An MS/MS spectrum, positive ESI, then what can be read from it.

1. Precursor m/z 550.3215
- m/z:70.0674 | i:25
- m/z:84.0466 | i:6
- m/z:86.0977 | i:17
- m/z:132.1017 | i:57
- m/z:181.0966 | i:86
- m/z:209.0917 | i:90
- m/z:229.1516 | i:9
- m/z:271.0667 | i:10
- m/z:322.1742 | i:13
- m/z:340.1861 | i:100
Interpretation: Ion formula probably C27H44N5O7+. Confidence 0.86. tR 9.0 min.
Peak assignments: 340.1861 C16H26N3O5+; 271.0667 C9H11N4O6+; 209.0917 C10H13N2O3+; 181.0966 C9H13N2O2+; 132.1017 C6H14NO2+; 86.0977 C5H12N+

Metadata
Source given for the study: vinegar
Instrument: Agilent 5977B,  TripleTOF5600
Material: commercial vinegar
Title: Comprehensive Metabolomic Comparison of Five Cereal Vinegars Using Non-Targeted and Chemical Isotope Labeling LC-MS Analysis
